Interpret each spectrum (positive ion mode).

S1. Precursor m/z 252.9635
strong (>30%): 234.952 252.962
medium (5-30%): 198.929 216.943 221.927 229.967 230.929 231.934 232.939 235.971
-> Likely inorganic or metal-containing ion. This scan alone may not settle the call. Estimated probability 0.76. Eluted at 299 s.

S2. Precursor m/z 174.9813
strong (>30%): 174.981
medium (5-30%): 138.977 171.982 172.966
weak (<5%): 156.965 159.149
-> Likely inorganic or metal-containing ion. This scan alone may not settle the call. Estimated probability 0.71. Eluted at 302 s.

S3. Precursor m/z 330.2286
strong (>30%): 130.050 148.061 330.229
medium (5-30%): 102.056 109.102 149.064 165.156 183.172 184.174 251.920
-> [M+H]+ of C17H31NO5; a weak lead is glutamate dodecanoic acid, CCCCCCCCCCCC(=O)NC(CCC(=O)O)C(=O)O or something close to it. Likely class: Carboxylic acids and derivatives. This scan alone may not settle the call. Estimated probability 0.69. Eluted at 314 s.
Peak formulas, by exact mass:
  m/z 102.056 C4H8NO2+
  m/z 109.102 C8H13+
  m/z 130.050 C5H8NO3+
  m/z 148.061 C5H10NO4+
  m/z 330.229 C17H32NO5+ (precursor)
Candidates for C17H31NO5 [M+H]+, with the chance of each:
  glutamate dodecanoic acid, CCCCCCCCCCCC(=O)NC(CCC(=O)O)C(=O)O, p=42%
  other, p=58%

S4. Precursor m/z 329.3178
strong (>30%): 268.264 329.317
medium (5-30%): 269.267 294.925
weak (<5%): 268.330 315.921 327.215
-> Ion C19H41N2O2+, likely [M+H]+ of C19H40N2O2; structure open. This scan alone may not settle the call. Estimated probability 0.88. Eluted at 318 s.
Peak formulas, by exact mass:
  m/z 268.264 C17H34NO+ loss of C2H7NO
  m/z 329.317 C19H41N2O2+ (precursor)
Candidates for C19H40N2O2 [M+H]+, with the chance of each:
  N,N-dimethyl-3-(tetradecanoylamino)propan-1-amine oxide, CCCCCCCCCCCCCC(=O)NCCC[N+](C)(C)[O-], p=38%
  other, p=62%

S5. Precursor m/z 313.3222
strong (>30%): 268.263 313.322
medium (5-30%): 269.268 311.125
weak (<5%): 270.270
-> Ion formula probably C19H41N2O+. This scan alone may not settle the call. Estimated probability 0.70. Eluted at 320 s.
Peak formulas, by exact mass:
  m/z 268.263 C17H34NO+ loss of C2H7N
  m/z 313.322 C19H41N2O+ (precursor)
Candidates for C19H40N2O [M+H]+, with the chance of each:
  N-[3-(dimethylamino)propyl]tetradecanamide, CCCCCCCCCCCCCC(=O)NCCCN(C)C, p=12%
  N-[2-(dimethylamino)ethyl]pentadecanamide, CCCCCCCCCCCCCCC(=O)NCCN(C)C, p=6%
  other, p=82%

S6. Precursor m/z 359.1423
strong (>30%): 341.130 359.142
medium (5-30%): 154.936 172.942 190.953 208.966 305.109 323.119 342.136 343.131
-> Mass differences fit H2O to 341.130, 2 H2O to 323.119, 3 H2O to 305.109. No confident formula. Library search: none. Eluted at 320 s.

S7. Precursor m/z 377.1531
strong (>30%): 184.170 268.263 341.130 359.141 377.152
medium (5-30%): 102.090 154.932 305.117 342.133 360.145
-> Ion formula probably C19H22FN2O5+. Likely class: Quinolines and derivatives. Estimated probability 0.51. Eluted at 320 s.
Peak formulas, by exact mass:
  m/z 102.090 C5H12NO+
  m/z 305.117 C17H18FO4+ loss of C2H4N2O
  m/z 341.130 C19H18FN2O3+ loss of 2 H2O
  m/z 359.141 C19H20FN2O4+ loss of H2O
  m/z 377.152 C19H22FN2O5+ (precursor)

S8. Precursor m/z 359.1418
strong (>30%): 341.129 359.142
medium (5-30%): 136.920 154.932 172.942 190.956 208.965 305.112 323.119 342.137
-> Mass differences fit H2O to 341.129, 2 H2O to 323.119, 3 H2O to 305.112. No confident formula. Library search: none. Eluted at 321 s.

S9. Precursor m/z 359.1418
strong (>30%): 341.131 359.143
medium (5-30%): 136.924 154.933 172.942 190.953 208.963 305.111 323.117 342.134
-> Mass differences fit H2O to 341.131, 3 H2O to 305.111. No confident formula. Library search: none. Eluted at 322 s.

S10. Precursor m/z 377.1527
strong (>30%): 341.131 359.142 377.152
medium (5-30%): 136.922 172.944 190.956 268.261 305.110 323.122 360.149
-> Ion formula probably C22H21N2O4+. This scan alone may not settle the call. Estimated probability 0.67. Eluted at 323 s.
Peak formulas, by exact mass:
  m/z 305.110 C22H13N2+ loss of H8O4
  m/z 323.122 C22H15N2O+ loss of 3 H2O
  m/z 341.131 C22H17N2O2+ loss of 2 H2O
  m/z 359.142 C22H19N2O3+ loss of H2O
  m/z 377.152 C22H21N2O4+ (precursor)
Candidates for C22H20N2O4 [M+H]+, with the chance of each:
  2,5-bis(4-methylanilino)terephthalic acid, Cc1ccc(Nc2cc(C(=O)O)c(Nc3ccc(C)cc3)cc2C(=O)O)cc1, p=24%
  2,5-bis(2-methylanilino)terephthalic acid, Cc1ccccc1Nc1cc(C(=O)O)c(Nc2ccccc2C)cc1C(=O)O, p=6%
  other, p=70%

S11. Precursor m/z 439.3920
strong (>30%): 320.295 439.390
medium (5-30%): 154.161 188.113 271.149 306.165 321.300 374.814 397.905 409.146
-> [M]+ of C26H51N2O3; a weak lead is CCCCCC=CCC=CCCCCCCCC(=O)NCCC[N+](C)(C)CC(O)CO or something close to it. Likely class: Fatty Acyls. This scan alone may not settle the call. Estimated probability 0.70. Eluted at 328 s.
Peak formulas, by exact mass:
  m/z 154.161 C10H20N+
  m/z 320.295 C21H38NO+
  m/z 439.390 C26H51N2O3+ (precursor)
Candidates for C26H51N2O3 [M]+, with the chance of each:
  CCCCCC=CCC=CCCCCCCCC(=O)NCCC[N+](C)(C)CC(O)CO, p=70%
  other, p=30%

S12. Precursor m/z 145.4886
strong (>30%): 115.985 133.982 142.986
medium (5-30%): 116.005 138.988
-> Likely inorganic or metal-containing ion. This scan alone may not settle the call. Estimated probability 0.73. Eluted at 331 s.

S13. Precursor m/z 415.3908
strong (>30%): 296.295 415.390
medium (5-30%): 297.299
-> Likely CCCCCCCCCCCCCCCC(=O)NCCC[N+](C)(C)CC(O)CO or a close isomer (C24H51N2O3, [M]+). Likely class: Fatty Acyls. Estimated probability 0.70. Eluted at 335 s.
Peak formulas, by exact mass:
  m/z 296.295 C19H38NO+
  m/z 415.390 C24H51N2O3+ (precursor)
Candidates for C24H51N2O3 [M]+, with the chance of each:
  CCCCCCCCCCCCCCCC(=O)NCCC[N+](C)(C)CC(O)CO, p=70%
  other, p=30%

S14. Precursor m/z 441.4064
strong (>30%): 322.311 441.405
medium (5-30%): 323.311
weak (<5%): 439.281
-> Ranked ion formulas (unconfirmed): C26H53N2O3+ (41% of fragment height). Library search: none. Eluted at 344 s.

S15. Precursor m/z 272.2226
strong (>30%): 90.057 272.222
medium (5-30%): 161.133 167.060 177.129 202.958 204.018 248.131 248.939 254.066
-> The ion is C15H30NO3+. This scan alone may not settle the call. Eluted at 344 s.

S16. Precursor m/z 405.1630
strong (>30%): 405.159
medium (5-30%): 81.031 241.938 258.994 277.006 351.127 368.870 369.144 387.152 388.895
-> Mass differences fit H2O to 387.152, 2 H2O to 369.144. Ranked ion formulas (unconfirmed): C15H25N4O9+ (42% of fragment height). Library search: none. Eluted at 346 s.

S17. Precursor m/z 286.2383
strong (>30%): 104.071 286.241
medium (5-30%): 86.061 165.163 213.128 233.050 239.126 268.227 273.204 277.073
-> Ion C16H32NO3+, likely [M+H]+ of C16H31NO3; structure open. This scan alone may not settle the call. Estimated probability 0.71. Eluted at 347 s.
Peak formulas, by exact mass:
  m/z 86.061 C4H8NO+
  m/z 104.071 C4H10NO2+
  m/z 165.163 C12H21+
  m/z 268.227 C16H30NO2+ loss of H2O
  m/z 286.241 C16H32NO3+ (precursor)
Candidates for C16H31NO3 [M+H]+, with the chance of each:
  3-[dodecanoyl(methyl)amino]propanoic acid, CCCCCCCCCCCC(=O)N(C)CCC(=O)O, p=13%
  3-(dodecanoylamino)-2-methylpropanoic acid, CCCCCCCCCCCC(=O)NCC(C)C(=O)O, p=8%
  other, p=79%

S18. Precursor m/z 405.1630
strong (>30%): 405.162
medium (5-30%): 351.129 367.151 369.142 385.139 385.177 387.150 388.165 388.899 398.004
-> Mass differences fit H2O to 387.150, 2 H2O to 369.142, 3 H2O to 351.129. Ranked ion formulas (unconfirmed): C18H26N2NaO7+ (52% of fragment height). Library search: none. Eluted at 348 s.

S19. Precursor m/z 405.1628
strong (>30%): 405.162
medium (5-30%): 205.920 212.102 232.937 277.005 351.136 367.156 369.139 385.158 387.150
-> Mass differences fit H2O to 387.150, HF to 385.158, 2 H2O to 369.139. No confident formula. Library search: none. Eluted at 350 s.

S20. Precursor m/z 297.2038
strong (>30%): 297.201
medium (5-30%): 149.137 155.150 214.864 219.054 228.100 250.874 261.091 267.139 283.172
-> The ion is C15H30NaO4+. This ion alone may not settle the call. Some main peaks are unassigned, so the spectrum may be mixed. Eluted at 350 s.

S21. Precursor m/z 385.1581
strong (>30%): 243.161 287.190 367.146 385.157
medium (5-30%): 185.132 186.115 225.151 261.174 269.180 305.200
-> Mass differences fit H2O to 367.146, SO3 to 305.200. Ranked ion formulas (unconfirmed): C21H25N2O3S+ (71% of fragment height). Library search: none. Eluted at 351 s.

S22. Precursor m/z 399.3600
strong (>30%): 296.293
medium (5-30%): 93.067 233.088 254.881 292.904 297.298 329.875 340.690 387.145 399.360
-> Ion formula probably C23H47N2O3+. Estimated probability 0.69. Eluted at 352 s.
Peak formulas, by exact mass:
  m/z 93.067 C2H9N2O2+
  m/z 296.293 C19H38NO+
  m/z 399.360 C23H47N2O3+ (precursor)
Candidates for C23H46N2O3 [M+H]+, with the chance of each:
  pendecamaine, CCCCCCCCCCCCCCCC(=O)NCCC[N+](C)(C)CC(=O)[O-], p=47%
  other, p=53%

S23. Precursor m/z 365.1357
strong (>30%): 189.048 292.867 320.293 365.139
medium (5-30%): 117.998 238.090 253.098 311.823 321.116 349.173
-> The ion is C20H22NaO5+. This ion alone may not settle the call. Some main peaks are unassigned, so the spectrum may be mixed. Eluted at 356 s.

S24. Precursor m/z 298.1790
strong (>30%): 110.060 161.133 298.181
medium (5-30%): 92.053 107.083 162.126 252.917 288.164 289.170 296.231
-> Tentatively ibuprofen piconol, CC(C)Cc1ccc(C(C)C(=O)OCc2ccccn2)cc1 (C19H23NO2, [M+H]+). Likely class: Prenol lipids. This scan alone may not settle the call. Estimated probability 0.61. Eluted at 357 s.
Peak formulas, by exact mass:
  m/z 110.060 C6H8NO+
  m/z 161.133 C12H17+
  m/z 298.181 C19H24NO2+ (precursor)
Candidates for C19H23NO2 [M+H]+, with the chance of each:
  ibuprofen piconol, CC(C)Cc1ccc(C(C)C(=O)OCc2ccccn2)cc1, p=61%
  other, p=39%

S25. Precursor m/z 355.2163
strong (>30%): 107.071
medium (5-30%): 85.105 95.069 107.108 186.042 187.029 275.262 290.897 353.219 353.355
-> Likely 2-(2-dodecoxyethoxy)ethyl hydrogen sulfate, CCCCCCCCCCCCOCCOCCOS(=O)(=O)O or a close isomer (C16H34O6S, [M+H]+). Likely class: Organic sulfuric acids and derivatives. This scan alone may not settle the call. Estimated probability 0.70. Eluted at 361 s.
Peak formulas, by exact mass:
  m/z 107.071 C4H11O3+
  m/z 187.029 C4H11O6S+
Candidates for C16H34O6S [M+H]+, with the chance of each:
  2-(2-dodecoxyethoxy)ethyl hydrogen sulfate, CCCCCCCCCCCCOCCOCCOS(=O)(=O)O, p=70%
  other, p=30%

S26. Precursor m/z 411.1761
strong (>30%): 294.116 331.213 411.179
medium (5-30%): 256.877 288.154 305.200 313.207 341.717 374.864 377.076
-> No confident formula. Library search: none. Eluted at 365 s.

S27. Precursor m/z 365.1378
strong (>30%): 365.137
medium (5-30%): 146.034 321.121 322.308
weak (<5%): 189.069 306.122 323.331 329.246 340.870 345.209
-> The ion is C20H22NaO5+. This ion alone may not settle the call. Eluted at 365 s.

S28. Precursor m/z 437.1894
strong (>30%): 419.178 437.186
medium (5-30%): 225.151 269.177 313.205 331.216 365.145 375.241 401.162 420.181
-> Mass differences fit H2O to 419.178. No confident formula. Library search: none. Eluted at 365 s.

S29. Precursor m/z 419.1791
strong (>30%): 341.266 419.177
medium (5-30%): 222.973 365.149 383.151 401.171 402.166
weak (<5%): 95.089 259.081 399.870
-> Mass differences fit H2O to 401.171, 3 H2O to 365.149. No confident formula. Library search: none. Eluted at 367 s.

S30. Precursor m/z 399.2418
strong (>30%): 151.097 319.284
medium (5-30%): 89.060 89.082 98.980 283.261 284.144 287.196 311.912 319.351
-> Ion formula probably C18H39O7S+. Estimated probability 0.58. Eluted at 367 s.
Peak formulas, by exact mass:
  m/z 89.060 C4H9O2+
  m/z 151.097 C6H15O4+
  m/z 319.284 C18H39O4+ loss of SO3
Candidates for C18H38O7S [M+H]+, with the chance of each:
  2-[2-(2-dodecoxyethoxy)ethoxy]ethyl hydrogen sulfate, CCCCCCCCCCCCOCCOCCOCCOS(=O)(=O)O, p=43%
  other, p=57%

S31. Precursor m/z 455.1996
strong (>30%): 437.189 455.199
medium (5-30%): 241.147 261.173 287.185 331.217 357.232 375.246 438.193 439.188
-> Mass differences fit H2O to 437.189, SO3 to 375.246. Ranked ion formulas (unconfirmed): C25H31N2O4S+ (72% of fragment height). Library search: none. Eluted at 368 s.

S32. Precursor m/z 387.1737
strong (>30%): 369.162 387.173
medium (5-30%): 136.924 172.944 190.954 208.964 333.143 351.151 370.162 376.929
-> Mass differences fit H2O to 369.162, 2 H2O to 351.151, 3 H2O to 333.143. No confident formula. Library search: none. Eluted at 371 s.

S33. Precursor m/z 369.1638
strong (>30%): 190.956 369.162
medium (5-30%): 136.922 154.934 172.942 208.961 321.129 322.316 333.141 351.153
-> Mass differences fit H2O to 351.153, 2 H2O to 333.141. No confident formula. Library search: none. Eluted at 372 s.

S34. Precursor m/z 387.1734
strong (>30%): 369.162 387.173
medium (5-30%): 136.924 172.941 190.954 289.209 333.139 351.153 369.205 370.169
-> Mass differences fit H2O to 369.162, 2 H2O to 351.153. No confident formula. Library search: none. Eluted at 373 s.

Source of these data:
Sample origin: Homo sapiens
Mass spectrometer: maXis
Method: C18 reverse phase, ESI positive, maXis
Material: facial skin swab
Clinical group: healthy
Extract: ethanol-water 1:1
Title: Shiseido skin samples
Accession: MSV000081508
